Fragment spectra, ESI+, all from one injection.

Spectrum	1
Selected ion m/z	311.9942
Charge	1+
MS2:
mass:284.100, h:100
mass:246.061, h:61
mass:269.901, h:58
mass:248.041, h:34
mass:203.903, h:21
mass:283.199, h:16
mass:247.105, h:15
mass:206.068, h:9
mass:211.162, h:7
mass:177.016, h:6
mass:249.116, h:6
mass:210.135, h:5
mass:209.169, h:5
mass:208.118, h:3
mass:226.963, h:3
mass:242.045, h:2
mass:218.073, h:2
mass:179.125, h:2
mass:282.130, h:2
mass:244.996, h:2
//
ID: Reads as inorganic or metal-containing ion. A better scan would help confirm this. Observed at 226 s. Collision energy 35.

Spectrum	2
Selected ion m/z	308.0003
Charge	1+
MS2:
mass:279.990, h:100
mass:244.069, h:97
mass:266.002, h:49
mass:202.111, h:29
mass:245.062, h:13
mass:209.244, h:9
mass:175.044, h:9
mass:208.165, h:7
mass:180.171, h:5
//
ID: Reads as inorganic or metal-containing ion. A better scan would help confirm this. Observed at 227 s. Collision energy 35.

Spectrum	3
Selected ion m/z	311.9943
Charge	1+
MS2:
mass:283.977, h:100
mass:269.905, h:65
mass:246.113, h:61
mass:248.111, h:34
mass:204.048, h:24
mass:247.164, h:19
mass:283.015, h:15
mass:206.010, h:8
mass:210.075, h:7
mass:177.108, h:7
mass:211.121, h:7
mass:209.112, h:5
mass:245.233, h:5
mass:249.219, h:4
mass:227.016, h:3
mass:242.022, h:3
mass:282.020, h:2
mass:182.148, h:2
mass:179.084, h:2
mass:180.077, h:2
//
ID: Reads as inorganic or metal-containing ion. A better scan would help confirm this. Observed at 227 s. Collision energy 35.

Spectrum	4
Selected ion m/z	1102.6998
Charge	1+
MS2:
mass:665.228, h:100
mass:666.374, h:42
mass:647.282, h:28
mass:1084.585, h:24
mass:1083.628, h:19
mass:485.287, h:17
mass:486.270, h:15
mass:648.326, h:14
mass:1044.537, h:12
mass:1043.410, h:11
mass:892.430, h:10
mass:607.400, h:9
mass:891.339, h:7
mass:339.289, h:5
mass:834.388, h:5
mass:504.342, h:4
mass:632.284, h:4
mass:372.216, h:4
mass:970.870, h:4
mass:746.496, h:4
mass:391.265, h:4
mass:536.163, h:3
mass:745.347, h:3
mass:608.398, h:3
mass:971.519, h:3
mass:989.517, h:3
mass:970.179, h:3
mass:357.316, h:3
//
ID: [M+H]+ of C60H92N8O11; a weak lead is Aureobasidin A, CCC(C)C1NC(=O)C2CCCN2C(=O)C(Cc2ccccc2)N(C)C(=O)C(Cc2ccccc2)NC(=O)C(C(C)C)N(C)C(=O)C(C(C)CC)OC(=O)C(C(C)(C)O)N(C)C(=O)C(CC(C)C)NC(=O)C(C(C)C)N(C)C1=O or something close to it. The selected precursor is its M+1 isotope peak. Observed at 228 s. Collision energy 35.

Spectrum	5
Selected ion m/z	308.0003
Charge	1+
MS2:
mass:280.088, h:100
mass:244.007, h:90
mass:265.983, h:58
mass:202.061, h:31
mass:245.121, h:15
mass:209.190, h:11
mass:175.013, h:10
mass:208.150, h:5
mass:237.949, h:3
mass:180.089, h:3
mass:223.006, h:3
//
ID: Reads as inorganic or metal-containing ion. A better scan would help confirm this. Observed at 228 s. Collision energy 35.

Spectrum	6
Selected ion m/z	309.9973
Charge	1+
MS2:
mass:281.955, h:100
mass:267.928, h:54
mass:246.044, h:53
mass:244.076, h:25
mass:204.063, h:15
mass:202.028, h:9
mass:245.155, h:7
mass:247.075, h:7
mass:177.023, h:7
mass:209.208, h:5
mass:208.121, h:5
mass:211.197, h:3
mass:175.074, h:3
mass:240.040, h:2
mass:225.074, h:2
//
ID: Reads as inorganic or metal-containing ion. A better scan would help confirm this. Observed at 229 s. Collision energy 35.

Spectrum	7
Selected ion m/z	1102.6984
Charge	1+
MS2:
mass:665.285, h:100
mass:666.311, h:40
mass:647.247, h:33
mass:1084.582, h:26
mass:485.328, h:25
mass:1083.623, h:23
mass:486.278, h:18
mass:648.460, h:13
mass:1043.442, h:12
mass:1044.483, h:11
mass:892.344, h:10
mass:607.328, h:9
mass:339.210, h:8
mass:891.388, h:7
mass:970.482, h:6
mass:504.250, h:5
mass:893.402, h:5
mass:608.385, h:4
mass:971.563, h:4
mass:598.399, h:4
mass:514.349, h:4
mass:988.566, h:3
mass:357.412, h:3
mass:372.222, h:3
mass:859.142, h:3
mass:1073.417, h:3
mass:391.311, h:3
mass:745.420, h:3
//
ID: [M+H]+ of C60H92N8O11; a weak lead is Aureobasidin A, CCC(C)C1NC(=O)C2CCCN2C(=O)C(Cc2ccccc2)N(C)C(=O)C(Cc2ccccc2)NC(=O)C(C(C)C)N(C)C(=O)C(C(C)CC)OC(=O)C(C(C)(C)O)N(C)C(=O)C(CC(C)C)NC(=O)C(C(C)C)N(C)C1=O or something close to it. The selected precursor is its M+1 isotope peak. Observed at 229 s. Collision energy 35.

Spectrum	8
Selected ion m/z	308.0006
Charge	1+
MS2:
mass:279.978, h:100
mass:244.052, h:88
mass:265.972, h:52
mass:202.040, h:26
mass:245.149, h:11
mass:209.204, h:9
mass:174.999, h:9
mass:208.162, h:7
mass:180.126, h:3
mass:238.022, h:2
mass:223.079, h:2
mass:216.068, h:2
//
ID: Reads as inorganic or metal-containing ion. A better scan would help confirm this. Observed at 230 s. Collision energy 35.

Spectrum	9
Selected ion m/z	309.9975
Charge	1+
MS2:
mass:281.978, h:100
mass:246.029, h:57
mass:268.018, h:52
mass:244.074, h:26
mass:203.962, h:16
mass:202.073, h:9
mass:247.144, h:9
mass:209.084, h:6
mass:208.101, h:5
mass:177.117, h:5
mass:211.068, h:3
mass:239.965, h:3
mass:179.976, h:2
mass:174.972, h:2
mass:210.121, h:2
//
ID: Reads as inorganic or metal-containing ion. A better scan would help confirm this. Observed at 230 s. Collision energy 35.

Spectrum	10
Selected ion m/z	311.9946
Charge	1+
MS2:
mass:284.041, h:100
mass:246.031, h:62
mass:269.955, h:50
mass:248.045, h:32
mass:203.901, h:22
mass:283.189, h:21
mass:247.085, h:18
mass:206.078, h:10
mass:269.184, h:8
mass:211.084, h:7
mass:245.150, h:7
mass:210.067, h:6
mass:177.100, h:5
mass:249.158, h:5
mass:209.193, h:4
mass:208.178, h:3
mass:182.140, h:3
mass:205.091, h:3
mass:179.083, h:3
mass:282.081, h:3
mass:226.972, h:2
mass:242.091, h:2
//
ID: Reads as inorganic or metal-containing ion. A better scan would help confirm this. Observed at 231 s. Collision energy 35.

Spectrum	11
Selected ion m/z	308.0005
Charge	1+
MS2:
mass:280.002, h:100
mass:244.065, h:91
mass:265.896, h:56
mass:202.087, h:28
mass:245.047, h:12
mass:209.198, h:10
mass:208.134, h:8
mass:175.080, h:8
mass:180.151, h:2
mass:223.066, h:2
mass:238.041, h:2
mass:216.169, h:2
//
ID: Reads as inorganic or metal-containing ion. A better scan would help confirm this. Observed at 232 s. Collision energy 35.

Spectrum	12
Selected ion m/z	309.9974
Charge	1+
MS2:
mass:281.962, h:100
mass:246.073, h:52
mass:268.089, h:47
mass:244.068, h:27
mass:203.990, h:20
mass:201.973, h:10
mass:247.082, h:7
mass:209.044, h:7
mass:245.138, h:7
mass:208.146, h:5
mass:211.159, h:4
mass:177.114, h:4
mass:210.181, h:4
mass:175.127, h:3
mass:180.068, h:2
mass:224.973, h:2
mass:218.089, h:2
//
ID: Reads as inorganic or metal-containing ion. A better scan would help confirm this. Observed at 232 s. Collision energy 35.

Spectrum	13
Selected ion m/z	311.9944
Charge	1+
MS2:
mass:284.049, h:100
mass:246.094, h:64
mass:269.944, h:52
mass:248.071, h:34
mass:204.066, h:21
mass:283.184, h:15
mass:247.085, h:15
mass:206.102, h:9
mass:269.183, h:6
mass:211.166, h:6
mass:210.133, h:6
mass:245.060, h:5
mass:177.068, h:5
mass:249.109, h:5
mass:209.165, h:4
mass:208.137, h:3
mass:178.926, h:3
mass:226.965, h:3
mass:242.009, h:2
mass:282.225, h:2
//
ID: Reads as inorganic or metal-containing ion. A better scan would help confirm this. Observed at 233 s. Collision energy 35.

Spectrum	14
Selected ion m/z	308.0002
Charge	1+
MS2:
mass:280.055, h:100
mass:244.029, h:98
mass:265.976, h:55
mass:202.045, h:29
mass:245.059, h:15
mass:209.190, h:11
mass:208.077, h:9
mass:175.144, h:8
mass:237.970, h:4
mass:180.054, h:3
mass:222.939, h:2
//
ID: Reads as inorganic or metal-containing ion. A better scan would help confirm this. Observed at 233 s. Collision energy 35.

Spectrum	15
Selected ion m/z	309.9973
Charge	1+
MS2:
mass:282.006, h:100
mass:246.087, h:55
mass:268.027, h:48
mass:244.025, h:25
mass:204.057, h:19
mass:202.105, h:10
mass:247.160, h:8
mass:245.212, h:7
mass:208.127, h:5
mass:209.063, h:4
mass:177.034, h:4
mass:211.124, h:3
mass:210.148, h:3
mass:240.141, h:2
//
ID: Reads as inorganic or metal-containing ion. A better scan would help confirm this. Observed at 234 s. Collision energy 35.

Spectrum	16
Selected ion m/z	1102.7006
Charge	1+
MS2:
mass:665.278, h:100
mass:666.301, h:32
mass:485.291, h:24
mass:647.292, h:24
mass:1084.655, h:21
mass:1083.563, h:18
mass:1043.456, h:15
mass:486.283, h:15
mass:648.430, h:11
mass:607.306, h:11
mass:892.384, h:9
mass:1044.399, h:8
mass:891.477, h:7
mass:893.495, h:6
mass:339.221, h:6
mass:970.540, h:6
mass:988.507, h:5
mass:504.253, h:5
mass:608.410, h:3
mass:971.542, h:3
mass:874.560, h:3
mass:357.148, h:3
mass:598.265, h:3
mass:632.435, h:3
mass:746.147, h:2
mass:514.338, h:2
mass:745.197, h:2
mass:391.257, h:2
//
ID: [M+H]+ of C60H92N8O11; a weak lead is Aureobasidin A, CCC(C)C1NC(=O)C2CCCN2C(=O)C(Cc2ccccc2)N(C)C(=O)C(Cc2ccccc2)NC(=O)C(C(C)C)N(C)C(=O)C(C(C)CC)OC(=O)C(C(C)(C)O)N(C)C(=O)C(CC(C)C)NC(=O)C(C(C)C)N(C)C1=O or something close to it. The selected precursor is its M+1 isotope peak. Observed at 234 s. Collision energy 35.

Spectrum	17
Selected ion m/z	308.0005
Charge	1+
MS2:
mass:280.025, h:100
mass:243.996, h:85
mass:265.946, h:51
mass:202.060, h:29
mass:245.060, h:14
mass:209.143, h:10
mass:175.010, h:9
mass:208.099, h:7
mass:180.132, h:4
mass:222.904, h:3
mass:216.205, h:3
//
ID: Reads as inorganic or metal-containing ion. A better scan would help confirm this. Observed at 235 s. Collision energy 35.

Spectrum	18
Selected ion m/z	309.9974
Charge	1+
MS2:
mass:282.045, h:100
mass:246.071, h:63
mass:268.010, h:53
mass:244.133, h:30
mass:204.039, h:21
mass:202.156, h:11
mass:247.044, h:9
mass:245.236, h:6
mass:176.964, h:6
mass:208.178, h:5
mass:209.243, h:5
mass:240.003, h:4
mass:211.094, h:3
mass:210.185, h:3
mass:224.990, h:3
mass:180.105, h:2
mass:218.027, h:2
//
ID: Reads as inorganic or metal-containing ion. A better scan would help confirm this. Observed at 235 s. Collision energy 35.

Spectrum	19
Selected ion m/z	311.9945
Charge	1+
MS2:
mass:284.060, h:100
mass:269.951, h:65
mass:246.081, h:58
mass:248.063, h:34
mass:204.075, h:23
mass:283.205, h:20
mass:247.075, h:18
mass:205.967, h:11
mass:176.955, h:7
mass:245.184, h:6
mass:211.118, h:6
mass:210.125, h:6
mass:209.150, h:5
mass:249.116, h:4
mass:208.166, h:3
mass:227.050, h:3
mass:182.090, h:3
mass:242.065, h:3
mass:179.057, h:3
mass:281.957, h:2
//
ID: Reads as inorganic or metal-containing ion. A better scan would help confirm this. Observed at 236 s. Collision energy 35.

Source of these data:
Study organism: Brassica oleracea var. capitata
Mass spectrometer: LTQ-FT (Thermo Fisher Scientific)
This injection: tissue: leaf; organism: Brassica oleracea var. capitata; cultivar: YR Tenkuu
Study: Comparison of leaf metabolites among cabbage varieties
